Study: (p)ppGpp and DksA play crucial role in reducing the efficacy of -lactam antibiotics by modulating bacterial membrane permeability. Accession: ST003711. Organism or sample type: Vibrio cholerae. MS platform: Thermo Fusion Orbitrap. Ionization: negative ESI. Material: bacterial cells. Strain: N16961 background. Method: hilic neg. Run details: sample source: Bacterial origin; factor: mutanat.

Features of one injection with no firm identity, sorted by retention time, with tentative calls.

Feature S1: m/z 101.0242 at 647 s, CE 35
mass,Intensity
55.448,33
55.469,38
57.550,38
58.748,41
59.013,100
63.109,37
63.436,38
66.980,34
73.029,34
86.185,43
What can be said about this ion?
Tentative composition C4H5O3-. Some main peaks are unassigned, so the spectrum may be mixed.

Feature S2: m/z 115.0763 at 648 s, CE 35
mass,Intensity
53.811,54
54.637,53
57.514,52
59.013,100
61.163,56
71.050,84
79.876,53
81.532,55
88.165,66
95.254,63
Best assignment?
C6H11O2-; most likely C6H12O2 as [M-H]-. No structure assigned. Some main peaks are unassigned, so the spectrum may be mixed. The spectrum may be mixed.

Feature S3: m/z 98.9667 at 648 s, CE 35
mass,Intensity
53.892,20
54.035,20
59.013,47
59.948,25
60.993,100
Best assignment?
Not annotated.

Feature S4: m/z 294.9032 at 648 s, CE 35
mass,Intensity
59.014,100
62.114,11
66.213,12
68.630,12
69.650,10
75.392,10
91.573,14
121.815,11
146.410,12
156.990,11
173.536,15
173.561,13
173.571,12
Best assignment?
Probably not a sample metabolite as such: salt cluster ion, C4H6O8ClK2-. Estimated probability 0.97.

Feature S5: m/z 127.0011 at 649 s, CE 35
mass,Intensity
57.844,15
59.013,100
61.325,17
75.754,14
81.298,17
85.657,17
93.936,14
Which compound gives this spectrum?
C3H4NaO4-; most likely C3H6O4 as [M+Na-2H]-. No structure assigned. This ion alone may not settle the call. Estimated probability 0.74.
Peak formulas, by exact mass: 59.013: C2H3O2- (loss of CHNaO2)

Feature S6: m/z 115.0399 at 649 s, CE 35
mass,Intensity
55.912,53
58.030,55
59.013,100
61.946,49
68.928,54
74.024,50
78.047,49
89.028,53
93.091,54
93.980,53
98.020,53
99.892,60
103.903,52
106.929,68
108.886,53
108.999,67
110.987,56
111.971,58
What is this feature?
Tentative composition C5H7O3-. Some main peaks are unassigned, so the spectrum may be mixed. The spectrum may be mixed.

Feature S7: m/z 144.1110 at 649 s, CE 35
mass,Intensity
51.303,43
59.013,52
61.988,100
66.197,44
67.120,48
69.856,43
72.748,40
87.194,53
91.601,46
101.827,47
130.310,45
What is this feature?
Tentative composition C8H15O2-. The selected precursor is its M+1 isotope peak.

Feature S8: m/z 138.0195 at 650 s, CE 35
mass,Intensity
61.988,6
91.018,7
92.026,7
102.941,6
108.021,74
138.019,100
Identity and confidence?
C6H4NO3-; most likely C6H5NO3 as [M-H]-. No structure assigned.

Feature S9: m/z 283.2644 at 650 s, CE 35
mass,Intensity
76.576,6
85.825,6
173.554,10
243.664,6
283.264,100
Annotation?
Ion formula C18H35O2-; adduct and structure open. This scan alone may not settle the call.

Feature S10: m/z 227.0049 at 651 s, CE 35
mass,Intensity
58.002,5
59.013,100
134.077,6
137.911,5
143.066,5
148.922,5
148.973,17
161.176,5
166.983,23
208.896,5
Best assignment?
Neutral losses: C2H4O2 to 166.983.

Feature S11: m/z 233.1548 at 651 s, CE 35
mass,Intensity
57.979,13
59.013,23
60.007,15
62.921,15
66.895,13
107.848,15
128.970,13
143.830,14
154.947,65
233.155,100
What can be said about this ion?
Ion formula C15H21O2-; adduct and structure open. This scan alone may not settle the call. Some main peaks are unassigned, so the spectrum may be mixed.

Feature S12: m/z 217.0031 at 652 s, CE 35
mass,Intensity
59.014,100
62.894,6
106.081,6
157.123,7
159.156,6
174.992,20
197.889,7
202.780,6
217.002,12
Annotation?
Neutral losses: C2H2O to 174.992. Tentative formulas, best first: C4H11O6P2- 0.35.

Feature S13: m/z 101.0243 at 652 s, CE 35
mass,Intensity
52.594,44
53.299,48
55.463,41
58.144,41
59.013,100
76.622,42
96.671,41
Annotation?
Ion formula C4H5O3-; adduct and structure open. This scan alone may not settle the call. Some main peaks are unassigned, so the spectrum may be mixed.

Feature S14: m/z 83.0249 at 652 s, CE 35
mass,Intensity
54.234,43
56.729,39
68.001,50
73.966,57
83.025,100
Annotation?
Tentative composition C3H3N2O-.

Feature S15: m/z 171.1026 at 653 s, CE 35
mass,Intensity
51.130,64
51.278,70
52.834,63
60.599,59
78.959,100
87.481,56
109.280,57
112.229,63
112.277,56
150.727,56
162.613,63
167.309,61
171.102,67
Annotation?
Tentative composition C9H15O3-. This scan alone may not settle the call. Some main peaks are unassigned, so the spectrum may be mixed.

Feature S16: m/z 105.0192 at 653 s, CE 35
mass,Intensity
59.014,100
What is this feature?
Ion formula C3H5O4-; adduct and structure open. This scan alone may not settle the call. Estimated probability 0.98.
Peak formulas, by exact mass: 59.014: C2H3O2- (loss of CH2O2)

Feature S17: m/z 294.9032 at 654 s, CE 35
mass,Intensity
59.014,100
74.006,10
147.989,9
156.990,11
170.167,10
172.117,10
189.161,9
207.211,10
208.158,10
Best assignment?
Probably not a sample metabolite as such: salt cluster ion, C4H6O8ClK2-. This scan alone may not settle the call. Estimated probability 0.95.

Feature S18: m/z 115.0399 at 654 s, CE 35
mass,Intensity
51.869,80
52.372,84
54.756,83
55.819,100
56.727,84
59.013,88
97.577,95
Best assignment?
Ion formula C5H7O3-; adduct and structure open. This scan alone may not settle the call. Some main peaks are unassigned, so the spectrum may be mixed. The spectrum may be mixed.

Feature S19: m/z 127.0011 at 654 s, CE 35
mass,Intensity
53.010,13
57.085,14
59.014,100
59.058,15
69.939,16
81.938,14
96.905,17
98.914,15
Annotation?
Tentative composition C3H4NaO4-. This ion alone may not settle the call. Some main peaks are unassigned, so the spectrum may be mixed.

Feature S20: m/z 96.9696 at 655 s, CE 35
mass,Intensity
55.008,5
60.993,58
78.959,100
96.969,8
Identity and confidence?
CH2ClO3-; most likely CH3ClO3 as [M-H]-. No structure assigned. This scan alone may not settle the call. Estimated probability 0.75.
Peak formulas, by exact mass: 60.993: CHO3- (loss of HCl); 78.959: CClO2- (loss of H2O); 96.969: precursor
Possible structures (probability): chloromethanetriol, OC(O)(O)Cl as [M-H]- (0.22); Carbonic acid, O=C(O)O as [M+Cl]- (0.06); other (0.72)

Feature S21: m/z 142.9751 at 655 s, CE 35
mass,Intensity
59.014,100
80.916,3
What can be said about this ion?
Tentative composition C2H4ClO5-. This ion alone may not settle the call. Estimated probability 0.62. The spectrum may be mixed.

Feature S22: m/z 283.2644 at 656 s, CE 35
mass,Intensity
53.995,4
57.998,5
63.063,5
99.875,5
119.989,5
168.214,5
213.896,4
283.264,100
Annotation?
Tentative composition C18H35O2-.

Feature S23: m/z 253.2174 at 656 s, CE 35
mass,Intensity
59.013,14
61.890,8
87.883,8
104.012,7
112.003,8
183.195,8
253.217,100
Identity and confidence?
Ion formula C16H29O2-; adduct and structure open.

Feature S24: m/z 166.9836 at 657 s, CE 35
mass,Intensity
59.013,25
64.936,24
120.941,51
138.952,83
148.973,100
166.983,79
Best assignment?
Reads as inorganic or metal-containing ion. Estimated probability 0.65.

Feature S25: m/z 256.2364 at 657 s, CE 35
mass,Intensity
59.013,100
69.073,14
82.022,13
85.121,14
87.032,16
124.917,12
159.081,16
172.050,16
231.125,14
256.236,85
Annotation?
Ion formula C16H31O2-; adduct and structure open. The selected precursor is its M+1 isotope peak.
